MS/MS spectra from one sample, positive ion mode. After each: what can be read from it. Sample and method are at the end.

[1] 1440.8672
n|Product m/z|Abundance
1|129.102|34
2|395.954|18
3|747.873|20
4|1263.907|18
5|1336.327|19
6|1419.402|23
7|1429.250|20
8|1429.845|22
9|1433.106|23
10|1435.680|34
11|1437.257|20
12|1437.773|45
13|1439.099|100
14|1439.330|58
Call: Low-mass fragments fit 129.102 C6H13N2O+. Formula: undetermined. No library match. RT = 477 s

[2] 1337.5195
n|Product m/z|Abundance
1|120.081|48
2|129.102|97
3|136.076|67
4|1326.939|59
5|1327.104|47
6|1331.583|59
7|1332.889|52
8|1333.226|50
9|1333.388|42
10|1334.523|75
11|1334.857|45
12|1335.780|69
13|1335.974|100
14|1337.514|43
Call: Low-mass fragments fit 136.076 C8H10NO+, 129.102 C6H13N2O+, 120.081 C8H10N+. Possible markers: 136.076 (tyrosine immonium), 120.081 (phenylalanine immonium). Formula: undetermined. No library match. RT = 478 s

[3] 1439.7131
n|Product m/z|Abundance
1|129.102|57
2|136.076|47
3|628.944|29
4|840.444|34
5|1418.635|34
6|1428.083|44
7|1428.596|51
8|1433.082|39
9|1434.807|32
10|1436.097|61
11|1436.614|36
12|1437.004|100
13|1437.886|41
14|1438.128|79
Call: Low-mass fragments fit 136.076 C8H10NO+, 129.102 C6H13N2O+. Possible markers: 136.076 (tyrosine immonium). Formula: undetermined. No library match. RT = 484 s

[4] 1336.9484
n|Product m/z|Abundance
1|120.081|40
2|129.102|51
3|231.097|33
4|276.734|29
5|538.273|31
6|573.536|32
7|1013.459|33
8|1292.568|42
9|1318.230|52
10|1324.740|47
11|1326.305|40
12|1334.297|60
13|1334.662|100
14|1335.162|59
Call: Low-mass fragments fit 129.102 C6H13N2O+, 120.081 C8H10N+. Possible markers: 120.081 (phenylalanine immonium). Formula: undetermined. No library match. RT = 485 s

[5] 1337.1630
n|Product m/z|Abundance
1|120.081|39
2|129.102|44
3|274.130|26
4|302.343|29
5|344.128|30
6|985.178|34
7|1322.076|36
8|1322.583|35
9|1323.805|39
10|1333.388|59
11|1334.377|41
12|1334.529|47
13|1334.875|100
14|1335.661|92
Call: Low-mass fragments fit 129.102 C6H13N2O+, 120.081 C8H10N+. Possible markers: 120.081 (phenylalanine immonium). Formula: undetermined. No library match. RT = 491 s

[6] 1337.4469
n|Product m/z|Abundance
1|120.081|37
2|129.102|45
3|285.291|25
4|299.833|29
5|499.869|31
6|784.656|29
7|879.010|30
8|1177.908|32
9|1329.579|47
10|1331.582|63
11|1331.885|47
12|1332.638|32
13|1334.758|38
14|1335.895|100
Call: Low-mass fragments fit 129.102 C6H13N2O+, 120.081 C8H10N+. Possible markers: 120.081 (phenylalanine immonium). Formula: undetermined. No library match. RT = 498 s

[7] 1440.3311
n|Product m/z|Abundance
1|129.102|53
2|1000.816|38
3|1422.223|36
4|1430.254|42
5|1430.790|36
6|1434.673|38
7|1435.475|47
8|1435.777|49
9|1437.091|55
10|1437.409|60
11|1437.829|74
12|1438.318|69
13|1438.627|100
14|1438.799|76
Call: Low-mass fragments fit 129.102 C6H13N2O+. Formula: undetermined. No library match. RT = 509 s

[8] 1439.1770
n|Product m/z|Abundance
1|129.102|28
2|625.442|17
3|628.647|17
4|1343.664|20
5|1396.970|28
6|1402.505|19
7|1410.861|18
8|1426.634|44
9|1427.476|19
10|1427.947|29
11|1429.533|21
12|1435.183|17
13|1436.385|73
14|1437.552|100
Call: Low-mass fragments fit 129.102 C6H13N2O+. Formula: undetermined. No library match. RT = 510 s

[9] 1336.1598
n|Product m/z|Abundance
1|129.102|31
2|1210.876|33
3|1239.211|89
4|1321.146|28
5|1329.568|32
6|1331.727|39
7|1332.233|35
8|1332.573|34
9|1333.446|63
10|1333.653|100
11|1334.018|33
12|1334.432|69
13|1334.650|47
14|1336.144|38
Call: Low-mass fragments fit 129.102 C6H13N2O+. Formula: undetermined. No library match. RT = 528 s

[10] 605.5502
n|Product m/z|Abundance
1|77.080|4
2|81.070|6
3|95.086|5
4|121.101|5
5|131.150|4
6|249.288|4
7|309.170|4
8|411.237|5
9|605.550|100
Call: Ion formula probably C39H73O4+. RT = 593 s

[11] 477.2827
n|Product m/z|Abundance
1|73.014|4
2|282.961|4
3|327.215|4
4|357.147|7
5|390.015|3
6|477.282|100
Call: Ion formula probably C25H42NaO7+. Another ion of the same compound would help confirm this. RT = 631 s

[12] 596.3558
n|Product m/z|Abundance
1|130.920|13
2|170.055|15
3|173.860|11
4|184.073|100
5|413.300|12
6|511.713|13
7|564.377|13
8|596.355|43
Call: A weak lead: PC 20:1;O2, C28H54NO10P, [M+H]+. Estimated probability 0.63. RT = 636 s.
Fragment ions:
  184.073 = C5H15NO4P+
  596.355 = precursor

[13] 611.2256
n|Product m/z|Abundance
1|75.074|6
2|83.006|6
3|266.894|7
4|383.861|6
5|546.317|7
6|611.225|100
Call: Ion formula probably C31H40KO10+. Another ion of the same compound would help confirm this. RT = 651 s

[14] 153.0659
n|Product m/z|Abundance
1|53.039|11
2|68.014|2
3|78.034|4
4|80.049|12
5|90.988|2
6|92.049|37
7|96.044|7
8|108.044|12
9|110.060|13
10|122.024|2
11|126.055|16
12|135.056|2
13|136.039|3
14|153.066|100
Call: Likely N1-Methyl-4-pyridone-3-carboxamide, Cn1ccc(=O)c(C(N)=O)c1 (C7H8N2O2, [M+H]+). Class: Pyridines and derivatives. Estimated probability 0.76. RT = 663 s.
Chance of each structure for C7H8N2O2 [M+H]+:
  N1-Methyl-4-pyridone-3-carboxamide, Cn1ccc(=O)c(C(N)=O)c1, p=76%
  N1-Methyl-2-pyridone-5-carboxamide, Cn1cc(C(N)=O)ccc1=O, p=19%
  not listed, p=5%
Fragment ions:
  53.039 = C4H5+
  68.014 = C3H2NO+
  78.034 = C5H4N+
  80.049 = C5H6N+
  92.049 = C6H6N+
  96.044 = C5H6NO+
  108.044 = C6H6NO+
  110.060 = C6H8NO+
  122.024 = C6H4NO2+
  126.055 = C6H8NO2+
  135.056 = C7H7N2O+
  136.039 = C7H6NO2+
  153.066 = precursor

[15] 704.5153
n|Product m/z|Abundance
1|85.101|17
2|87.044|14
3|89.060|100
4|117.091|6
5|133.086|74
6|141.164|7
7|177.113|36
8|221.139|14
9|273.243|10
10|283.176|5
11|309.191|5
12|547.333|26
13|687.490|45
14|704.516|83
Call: [M+NH4]+ of C34H70O13; a weak lead is CCCCCCCCCCOCCOCCOCCOCCOCCOCCOCCOCCOCCOCCOCCOCCO or something close to it. Class: Organooxygen compounds. Estimated probability 0.52. RT = 677 s.
Chance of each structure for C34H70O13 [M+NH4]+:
  CCCCCCCCCCOCCOCCOCCOCCOCCOCCOCCOCCOCCOCCOCCOCCO, p=52%
  not listed, p=48%
Fragment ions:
  85.101 = C6H13+
  87.044 = C4H7O2+
  89.060 = C4H9O2+
  117.091 = C6H13O2+
  133.086 = C6H13O3+
  141.164 = C10H21+
  177.113 = C8H17O4+
  309.191 = C14H29O7+
  687.490 = C34H71O13+
  704.516 = precursor

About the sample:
MS platform: Orbitrap Fusion Lumos
Run details: run type: blank; method: C18 reverse phase, positive ESI, Orbitrap Fusion Lumos
Project: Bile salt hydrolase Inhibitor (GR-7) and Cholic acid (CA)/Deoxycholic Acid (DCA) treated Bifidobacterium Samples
